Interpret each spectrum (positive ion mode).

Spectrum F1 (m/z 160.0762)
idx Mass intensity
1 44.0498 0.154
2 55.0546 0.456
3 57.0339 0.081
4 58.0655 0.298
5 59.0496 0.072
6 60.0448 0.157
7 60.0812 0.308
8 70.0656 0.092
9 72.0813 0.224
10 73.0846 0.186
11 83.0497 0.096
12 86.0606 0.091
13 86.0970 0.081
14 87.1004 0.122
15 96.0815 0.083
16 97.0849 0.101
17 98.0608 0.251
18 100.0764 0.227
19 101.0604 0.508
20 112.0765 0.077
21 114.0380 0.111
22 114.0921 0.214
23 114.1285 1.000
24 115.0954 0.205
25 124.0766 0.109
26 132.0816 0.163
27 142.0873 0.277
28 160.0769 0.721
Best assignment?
Likely formula C10H9NO ([M+H]+, ion C10H10NO+). Energy setting: 50.

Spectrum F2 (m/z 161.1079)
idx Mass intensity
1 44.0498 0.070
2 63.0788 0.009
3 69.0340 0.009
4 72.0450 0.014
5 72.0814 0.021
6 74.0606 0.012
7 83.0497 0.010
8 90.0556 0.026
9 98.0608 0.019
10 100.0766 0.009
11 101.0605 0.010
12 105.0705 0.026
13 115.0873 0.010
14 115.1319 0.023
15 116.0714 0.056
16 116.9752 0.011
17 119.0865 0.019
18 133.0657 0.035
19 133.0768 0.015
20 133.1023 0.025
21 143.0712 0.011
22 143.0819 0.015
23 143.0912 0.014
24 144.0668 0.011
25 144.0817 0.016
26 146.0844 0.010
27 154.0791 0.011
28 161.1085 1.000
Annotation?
The ion is C10H13N2+. Energy setting: 20.

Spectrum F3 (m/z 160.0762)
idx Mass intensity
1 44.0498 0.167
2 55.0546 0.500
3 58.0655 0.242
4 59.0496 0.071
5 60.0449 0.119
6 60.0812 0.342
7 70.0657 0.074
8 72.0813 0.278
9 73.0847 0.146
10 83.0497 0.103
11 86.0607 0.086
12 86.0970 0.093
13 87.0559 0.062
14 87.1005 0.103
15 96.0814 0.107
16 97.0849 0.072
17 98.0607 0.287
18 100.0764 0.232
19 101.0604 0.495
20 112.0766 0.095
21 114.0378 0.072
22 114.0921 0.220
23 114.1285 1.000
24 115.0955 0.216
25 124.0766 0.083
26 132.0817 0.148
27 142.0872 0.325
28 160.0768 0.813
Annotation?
Likely formula C10H9NO ([M+H]+, ion C10H10NO+). Energy setting: 50.

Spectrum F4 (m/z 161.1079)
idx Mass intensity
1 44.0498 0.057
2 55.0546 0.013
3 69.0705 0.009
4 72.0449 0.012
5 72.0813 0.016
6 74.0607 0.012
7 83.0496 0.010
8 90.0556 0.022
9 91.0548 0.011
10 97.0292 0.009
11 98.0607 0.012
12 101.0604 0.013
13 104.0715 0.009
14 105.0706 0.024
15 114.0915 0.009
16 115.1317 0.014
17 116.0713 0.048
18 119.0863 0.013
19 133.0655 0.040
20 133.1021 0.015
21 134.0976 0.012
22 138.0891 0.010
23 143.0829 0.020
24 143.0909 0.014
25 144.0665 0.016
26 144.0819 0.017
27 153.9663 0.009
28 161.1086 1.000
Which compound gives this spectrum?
The ion is C10H13N2+. Energy setting: 20.

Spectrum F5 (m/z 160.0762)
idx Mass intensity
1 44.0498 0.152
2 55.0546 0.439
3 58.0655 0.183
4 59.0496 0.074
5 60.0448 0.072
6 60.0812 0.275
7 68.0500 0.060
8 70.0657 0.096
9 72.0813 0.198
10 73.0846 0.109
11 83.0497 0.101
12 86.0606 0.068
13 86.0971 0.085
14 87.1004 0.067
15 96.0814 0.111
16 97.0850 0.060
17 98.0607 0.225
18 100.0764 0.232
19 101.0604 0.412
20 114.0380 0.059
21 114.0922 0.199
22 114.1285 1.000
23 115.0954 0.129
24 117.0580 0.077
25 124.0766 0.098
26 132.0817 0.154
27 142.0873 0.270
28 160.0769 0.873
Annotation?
Likely formula C10H9NO ([M+H]+, ion C10H10NO+). Energy setting: 50.

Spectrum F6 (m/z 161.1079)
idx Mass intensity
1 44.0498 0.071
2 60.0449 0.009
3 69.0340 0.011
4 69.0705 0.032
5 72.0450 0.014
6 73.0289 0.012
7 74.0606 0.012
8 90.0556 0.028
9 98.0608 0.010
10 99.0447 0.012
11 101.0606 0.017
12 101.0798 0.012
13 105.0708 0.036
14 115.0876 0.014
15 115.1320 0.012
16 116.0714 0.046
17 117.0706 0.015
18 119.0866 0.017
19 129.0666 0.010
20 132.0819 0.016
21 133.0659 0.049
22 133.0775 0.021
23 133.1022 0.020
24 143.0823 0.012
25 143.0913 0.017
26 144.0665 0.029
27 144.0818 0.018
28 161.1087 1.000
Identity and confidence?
The ion is C10H13N2+. Energy setting: 20.

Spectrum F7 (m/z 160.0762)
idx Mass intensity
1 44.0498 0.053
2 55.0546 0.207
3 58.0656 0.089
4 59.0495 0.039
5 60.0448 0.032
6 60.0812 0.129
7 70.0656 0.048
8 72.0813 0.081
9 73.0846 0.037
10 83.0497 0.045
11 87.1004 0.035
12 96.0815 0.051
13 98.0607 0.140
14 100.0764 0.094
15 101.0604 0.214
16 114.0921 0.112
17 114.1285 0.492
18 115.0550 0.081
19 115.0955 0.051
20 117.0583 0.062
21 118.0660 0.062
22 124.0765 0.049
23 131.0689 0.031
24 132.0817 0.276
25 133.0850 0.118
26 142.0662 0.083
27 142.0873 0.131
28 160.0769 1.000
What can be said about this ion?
Likely formula C10H9NO ([M+H]+, ion C10H10NO+). Energy setting: 50.

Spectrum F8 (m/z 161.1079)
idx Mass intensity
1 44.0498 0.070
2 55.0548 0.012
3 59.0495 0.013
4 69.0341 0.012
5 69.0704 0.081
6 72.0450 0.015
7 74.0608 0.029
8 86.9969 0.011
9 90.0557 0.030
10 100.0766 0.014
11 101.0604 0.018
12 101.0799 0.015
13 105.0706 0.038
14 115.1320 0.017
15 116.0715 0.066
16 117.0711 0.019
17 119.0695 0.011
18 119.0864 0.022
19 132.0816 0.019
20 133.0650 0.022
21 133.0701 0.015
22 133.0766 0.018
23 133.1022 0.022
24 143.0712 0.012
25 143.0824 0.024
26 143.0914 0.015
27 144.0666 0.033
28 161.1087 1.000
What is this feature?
Likely formula C10H12N2 ([M+H]+, ion C10H13N2+). Energy setting: 20.

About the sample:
MS platform: Thermo Orbitrap Exploris 480
Study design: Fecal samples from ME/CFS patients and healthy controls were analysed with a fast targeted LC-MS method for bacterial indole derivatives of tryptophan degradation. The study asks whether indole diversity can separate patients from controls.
Material: feces
Extract: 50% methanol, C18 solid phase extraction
Clinical group: healthy control
Sample: sample source: Fecal sample; condition: Control
Study: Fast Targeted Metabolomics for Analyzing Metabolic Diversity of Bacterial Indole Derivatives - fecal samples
